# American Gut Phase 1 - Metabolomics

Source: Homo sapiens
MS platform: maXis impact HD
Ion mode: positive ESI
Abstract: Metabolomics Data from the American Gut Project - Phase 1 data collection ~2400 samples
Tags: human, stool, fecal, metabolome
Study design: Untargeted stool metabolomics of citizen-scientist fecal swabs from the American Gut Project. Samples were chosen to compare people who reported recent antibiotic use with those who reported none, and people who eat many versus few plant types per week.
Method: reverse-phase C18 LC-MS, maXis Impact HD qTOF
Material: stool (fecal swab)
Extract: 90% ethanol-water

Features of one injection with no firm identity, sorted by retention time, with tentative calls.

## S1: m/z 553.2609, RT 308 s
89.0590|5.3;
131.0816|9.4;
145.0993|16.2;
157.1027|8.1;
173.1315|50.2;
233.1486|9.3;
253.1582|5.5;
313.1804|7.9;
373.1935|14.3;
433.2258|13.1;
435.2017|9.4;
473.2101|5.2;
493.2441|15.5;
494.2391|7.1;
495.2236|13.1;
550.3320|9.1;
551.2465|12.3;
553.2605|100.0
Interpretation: Ion formula C26H42NaO11+; adduct and structure open. A better scan would help confirm this.

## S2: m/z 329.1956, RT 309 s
79.0528|14.5;
93.0686|27.3 C7H9+;
96.0893|6.9;
107.0836|32.5;
136.1233|8.0;
149.1320|100.0 C11H17+;
150.1324|15.4;
167.1073|6.1;
177.1190|7.3;
187.1554|7.3;
189.1648|7.8;
190.1665|6.9;
191.1792|10.6 C14H23+;
216.0626|8.6;
227.1614|5.9;
230.1344|7.4;
253.2027|7.4;
291.1918|6.9
Interpretation: Best ion formula, uncertain: C17H29O6+.

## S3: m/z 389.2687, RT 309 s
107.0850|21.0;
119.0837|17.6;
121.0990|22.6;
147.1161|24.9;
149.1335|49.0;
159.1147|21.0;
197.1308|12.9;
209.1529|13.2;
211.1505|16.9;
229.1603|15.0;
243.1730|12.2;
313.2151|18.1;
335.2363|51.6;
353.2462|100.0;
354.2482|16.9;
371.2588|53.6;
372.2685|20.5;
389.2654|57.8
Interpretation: Ion formula C24H37O4+; adduct and structure open.

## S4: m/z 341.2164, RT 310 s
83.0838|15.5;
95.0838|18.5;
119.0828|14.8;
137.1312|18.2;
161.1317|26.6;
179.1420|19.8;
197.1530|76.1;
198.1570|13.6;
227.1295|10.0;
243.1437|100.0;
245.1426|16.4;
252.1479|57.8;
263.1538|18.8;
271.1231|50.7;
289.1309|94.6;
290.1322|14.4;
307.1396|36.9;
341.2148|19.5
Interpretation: Best ion formula, uncertain: C15H33O8+. The call may need more than this one scan. Much of the strong signal is not assigned to this ion.

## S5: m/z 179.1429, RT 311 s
91.0548|5.6 C7H7+ (C5H12O lost);
93.0669|11.1;
95.0834|11.2;
108.0863|3.8;
109.0647|5.4 C7H9O+ (C5H10 lost);
119.0483|3.2;
119.0842|12.5 C9H11+ (C3H8O lost);
121.0650|3.0 C8H9O+ (C4H10 lost);
121.0964|13.9;
133.0770|3.5;
133.0976|10.0;
134.1008|3.0;
135.1148|10.4;
137.0894|3.0;
137.1072|5.1;
151.1494|4.1;
161.1328|51.1 C12H17+ (H2O lost);
179.1425|100.0 C12H19O+ (precursor)
Interpretation: Ion formula C12H19O+; adduct and structure open. A better scan would help confirm this.
Structure candidates for C12H18O [M+H]+, most likely first: 0.06 1-(2-methyl-5-propan-2-ylcyclohexa-2,4-dien-1-yl)ethanone, CC(=O)C1CC(C(C)C)=CC=C1C; 0.03 6,6-dimethyl-10-methylidene-1-oxaspiro[4.5]dec-3-ene, C=C1CCCC(C)(C)C12C=CCO2; 0.03 Geijerone, C=CC1(C)CCC(=O)CC1C(=C)C; 0.88 something else

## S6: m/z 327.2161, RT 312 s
79.0521|10.1;
81.0692|10.8 C6H9+;
95.0856|10.8 C7H11+;
109.0987|13.1;
121.0995|13.2;
123.1171|11.2 C9H15+;
125.0979|5.6;
135.0756|5.2;
149.1312|100.0 C11H17+;
163.1489|8.4;
167.1394|6.6;
189.1629|21.1 C14H21+;
205.1564|6.5;
207.1760|6.7;
227.1414|4.9 C16H19O+;
250.1548|5.1;
325.1653|22.0;
327.2159|5.6 C18H31O5+ (precursor)
Interpretation: Best ion formula, uncertain: C18H31O5+.

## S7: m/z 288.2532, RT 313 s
88.0753|31.8 C4H10NO+;
95.0818|3.4;
99.0435|3.3;
106.0849|100.0 C4H12NO2+;
118.0862|2.9;
127.1097|3.2;
136.0872|3.3;
162.9922|3.4;
210.1996|3.2;
212.1686|3.5;
213.0428|3.8;
227.2001|29.8 C14H27O2+ (C2H7NO lost);
228.2042|6.9;
242.2475|8.4 C15H32NO+ (CH2O2 lost);
250.9409|2.9;
269.2559|3.2;
270.2413|9.1 C16H32NO2+ (H2O lost);
288.2531|82.0 C16H34NO3+ (precursor)
Interpretation: Tentatively Lauryl diethanolamide, CCCCCCCCCCCC(=O)N(CCO)CCO or a related isomer (C16H33NO3, [M+H]+). A better scan would help confirm this.
Structure candidates for C16H33NO3 [M+H]+, most likely first: 0.39 Lauryl diethanolamide, CCCCCCCCCCCC(=O)N(CCO)CCO; 0.61 something else

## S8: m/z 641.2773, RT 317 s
121.0990|3.5;
157.0982|6.2;
199.1480|26.9 C15H19+;
259.1716|3.9;
283.2026|3.4 C18H28NaO+;
293.2148|4.9;
357.1472|21.5;
358.1553|4.3;
401.2009|4.1 C16H33O11+;
459.2362|5.7 C26H35O7+;
461.2158|5.9;
519.2628|3.8 C21H43O14+;
521.2379|8.4 C27H37O10+;
561.2776|3.6;
579.2764|5.9 C28H44NaO11+ (CH2O3 lost);
581.2552|28.7 C27H42NaO12+ (C2H4O2 lost);
639.2986|49.2;
641.2773|100.0 C29H46NaO14+ (precursor)
Interpretation: Best ion formula, uncertain: C29H46NaO14+. A better scan would help confirm this.

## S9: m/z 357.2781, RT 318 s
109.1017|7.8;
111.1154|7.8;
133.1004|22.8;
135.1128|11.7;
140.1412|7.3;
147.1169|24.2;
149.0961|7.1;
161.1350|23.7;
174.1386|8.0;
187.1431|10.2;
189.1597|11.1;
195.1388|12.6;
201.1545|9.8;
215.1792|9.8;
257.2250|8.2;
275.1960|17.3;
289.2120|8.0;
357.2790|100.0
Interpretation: Small ions: 149.0961 C10H13O+, 135.1128 C5H15N2O2+, 133.1004 C10H13+. No confident formula. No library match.

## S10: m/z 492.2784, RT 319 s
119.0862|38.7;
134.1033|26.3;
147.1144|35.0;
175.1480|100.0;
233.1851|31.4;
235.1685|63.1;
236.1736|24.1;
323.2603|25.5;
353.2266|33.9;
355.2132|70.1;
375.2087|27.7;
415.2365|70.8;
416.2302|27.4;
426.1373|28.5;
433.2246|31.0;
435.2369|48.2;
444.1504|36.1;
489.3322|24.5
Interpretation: Best ion formula, uncertain: C23H42NO10+. A better scan would help confirm this.

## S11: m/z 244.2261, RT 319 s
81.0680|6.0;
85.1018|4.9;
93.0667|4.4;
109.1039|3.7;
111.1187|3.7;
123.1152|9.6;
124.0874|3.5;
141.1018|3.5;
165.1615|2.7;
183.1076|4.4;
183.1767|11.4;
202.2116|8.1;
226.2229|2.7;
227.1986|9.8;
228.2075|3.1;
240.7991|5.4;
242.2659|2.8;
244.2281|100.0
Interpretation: Mass differences fit NH3 to 227.1986. No confident formula. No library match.

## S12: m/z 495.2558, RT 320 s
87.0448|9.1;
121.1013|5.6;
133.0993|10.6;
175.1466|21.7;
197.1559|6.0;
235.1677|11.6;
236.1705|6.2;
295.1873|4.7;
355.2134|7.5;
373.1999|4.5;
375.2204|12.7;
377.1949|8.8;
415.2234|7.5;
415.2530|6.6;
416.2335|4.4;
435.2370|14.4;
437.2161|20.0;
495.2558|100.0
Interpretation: Best ion formula, uncertain: C24H40NaO9+.

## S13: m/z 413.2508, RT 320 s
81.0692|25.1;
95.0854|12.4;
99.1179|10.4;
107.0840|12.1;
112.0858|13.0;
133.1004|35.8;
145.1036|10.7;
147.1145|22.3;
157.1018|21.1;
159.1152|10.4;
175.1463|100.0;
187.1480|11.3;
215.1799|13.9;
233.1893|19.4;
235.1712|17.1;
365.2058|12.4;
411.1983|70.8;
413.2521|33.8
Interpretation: Small ions: 133.1004 C10H13+, 95.0854 C7H11+, 81.0692 C6H9+. No confident formula. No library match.

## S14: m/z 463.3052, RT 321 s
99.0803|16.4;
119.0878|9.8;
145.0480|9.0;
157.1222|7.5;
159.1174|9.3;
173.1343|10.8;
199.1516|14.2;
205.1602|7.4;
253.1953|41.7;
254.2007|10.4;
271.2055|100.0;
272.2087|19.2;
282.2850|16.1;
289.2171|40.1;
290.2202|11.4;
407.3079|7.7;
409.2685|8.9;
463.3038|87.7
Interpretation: Ion formula C27H43O6+; adduct and structure open.

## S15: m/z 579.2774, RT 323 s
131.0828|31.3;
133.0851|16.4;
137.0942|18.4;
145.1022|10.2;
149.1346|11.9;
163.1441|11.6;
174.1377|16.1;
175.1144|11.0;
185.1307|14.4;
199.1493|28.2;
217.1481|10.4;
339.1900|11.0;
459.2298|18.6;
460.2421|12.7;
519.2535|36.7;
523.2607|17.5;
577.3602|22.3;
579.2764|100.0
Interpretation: Best ion formula, uncertain: C28H44NaO11+. A better scan would help confirm this.

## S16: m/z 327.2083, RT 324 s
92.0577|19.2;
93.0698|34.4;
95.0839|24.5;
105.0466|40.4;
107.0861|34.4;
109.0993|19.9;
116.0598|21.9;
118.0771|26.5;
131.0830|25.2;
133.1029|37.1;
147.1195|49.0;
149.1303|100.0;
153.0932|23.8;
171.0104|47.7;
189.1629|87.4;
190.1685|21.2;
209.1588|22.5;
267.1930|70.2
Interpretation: Small ions: 93.0698 C7H9+. No confident formula. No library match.

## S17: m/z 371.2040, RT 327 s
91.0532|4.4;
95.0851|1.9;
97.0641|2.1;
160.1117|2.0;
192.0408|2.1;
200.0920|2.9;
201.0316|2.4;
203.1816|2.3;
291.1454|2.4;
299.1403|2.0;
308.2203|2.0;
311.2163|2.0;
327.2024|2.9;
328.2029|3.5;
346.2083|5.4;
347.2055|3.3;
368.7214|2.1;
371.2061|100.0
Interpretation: Small ions: 160.1117 C11H14N+, 97.0641 C6H9O+, 95.0851 C7H11+. No confident formula. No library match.

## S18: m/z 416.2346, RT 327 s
81.0663|3.2;
91.0513|2.5;
95.0846|3.2;
105.0688|3.5;
109.0989|3.3;
119.0842|12.9 C9H11+;
121.1030|2.7;
133.0999|15.3 C10H13+;
134.1019|2.8;
147.1168|5.3 C11H15+;
149.1403|1.9;
173.1329|4.4;
175.1472|100.0 C13H19+;
176.1512|16.2;
235.1693|2.2;
355.2111|2.4;
396.2955|2.2;
416.2356|4.1 C23H34N3O2S+ (precursor)
Interpretation: Tentatively Cc1cc(C(C)(C)C)cc(C)c1CN1CCN(c2ccc(S(N)(=O)=O)cc2)CC1 (C23H33N3O2S, [M+H]+).
Structure candidates for C23H33N3O2S [M+H]+, most likely first: 0.51 Cc1cc(C(C)(C)C)cc(C)c1CN1CCN(c2ccc(S(N)(=O)=O)cc2)CC1; 0.49 something else

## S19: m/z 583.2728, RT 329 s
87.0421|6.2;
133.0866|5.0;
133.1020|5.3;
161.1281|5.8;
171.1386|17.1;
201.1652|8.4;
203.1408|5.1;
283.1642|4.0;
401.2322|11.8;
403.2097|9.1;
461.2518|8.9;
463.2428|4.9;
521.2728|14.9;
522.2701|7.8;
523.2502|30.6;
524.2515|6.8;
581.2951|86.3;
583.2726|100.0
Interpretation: Best ion formula, uncertain: C27H44NaO12+. A better scan would help confirm this.

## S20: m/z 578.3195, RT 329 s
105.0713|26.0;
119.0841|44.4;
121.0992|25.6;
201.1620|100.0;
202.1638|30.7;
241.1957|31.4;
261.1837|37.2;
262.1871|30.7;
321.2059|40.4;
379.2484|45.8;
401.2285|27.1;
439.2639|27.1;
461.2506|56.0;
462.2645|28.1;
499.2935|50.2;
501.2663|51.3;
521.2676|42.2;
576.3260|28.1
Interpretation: Best ion formula, uncertain: C27H48NO12+. A better scan would help confirm this.

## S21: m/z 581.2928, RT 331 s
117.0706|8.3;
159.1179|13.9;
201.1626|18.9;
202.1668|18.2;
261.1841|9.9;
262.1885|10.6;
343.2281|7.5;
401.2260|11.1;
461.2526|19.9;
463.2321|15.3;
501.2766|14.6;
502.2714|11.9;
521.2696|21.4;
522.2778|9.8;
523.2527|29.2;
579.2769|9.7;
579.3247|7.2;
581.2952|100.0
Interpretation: Mass differences fit C2H4O2 to 521.2696. No confident formula. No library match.

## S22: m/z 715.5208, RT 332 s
99.0795|20.1 C6H11O+;
105.0689|18.2 C8H9+;
117.0897|56.2 C6H13O2+;
121.1025|10.1;
169.1030|9.4;
175.1329|100.0 C9H19O3+;
176.1411|14.5;
177.1120|10.7 C8H17O4+;
233.1750|20.8;
291.2177|34.6;
349.2576|15.5 C18H37O6+;
371.1698|10.5 C18H27O8+;
405.1671|11.5;
463.2840|9.9;
465.3419|11.7 C24H49O8+;
713.3127|10.9;
713.4228|9.4;
715.5181|18.9 C36H75O13+ (precursor)
Interpretation: [M+H]+ of C36H74O13, probably PPG (12), CC(O)COC(C)COC(C)COC(C)COC(C)COC(C)COC(C)COC(C)COC(C)COC(C)COC(C)COC(C)CO. Likely class: Organooxygen compounds.
Structure candidates for C36H74O13 [M+H]+, most likely first: 0.83 PPG (12), CC(O)COC(C)COC(C)COC(C)COC(C)COC(C)COC(C)COC(C)COC(C)COC(C)COC(C)COC(C)CO; 0.17 something else

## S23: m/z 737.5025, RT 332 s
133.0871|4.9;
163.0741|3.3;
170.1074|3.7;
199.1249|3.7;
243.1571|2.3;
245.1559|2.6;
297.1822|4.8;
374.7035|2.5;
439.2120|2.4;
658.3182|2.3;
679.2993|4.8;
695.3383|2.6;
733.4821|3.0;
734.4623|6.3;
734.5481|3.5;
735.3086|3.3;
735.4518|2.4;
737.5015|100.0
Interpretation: Ion formula C36H74NaO13+; adduct and structure open. This ion alone may not settle the call.

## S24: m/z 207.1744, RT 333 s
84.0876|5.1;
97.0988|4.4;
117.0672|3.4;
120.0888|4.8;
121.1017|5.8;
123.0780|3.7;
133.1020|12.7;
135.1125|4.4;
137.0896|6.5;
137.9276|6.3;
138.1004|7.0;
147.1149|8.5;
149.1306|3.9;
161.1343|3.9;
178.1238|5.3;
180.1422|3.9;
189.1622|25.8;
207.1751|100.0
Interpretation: Ion formula C14H23O+; adduct and structure open.

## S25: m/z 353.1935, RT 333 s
81.0712|2.2;
82.0722|1.0;
95.0854|7.9 C7H11+;
96.0863|1.3;
99.0811|1.2;
109.1018|2.5;
151.1469|9.8 C11H19+;
152.1512|1.2;
201.1771|1.4;
221.0560|1.1;
233.1514|1.9;
293.1720|23.8 C15H26NaO4+ (C2H4O2 lost);
294.1767|2.8;
295.1630|1.1;
334.2310|1.2;
351.1812|2.2;
351.2155|6.0;
353.1936|100.0 C17H30NaO6+ (precursor)
Interpretation: Ion formula C17H30NaO6+; adduct and structure open. A better scan would help confirm this.
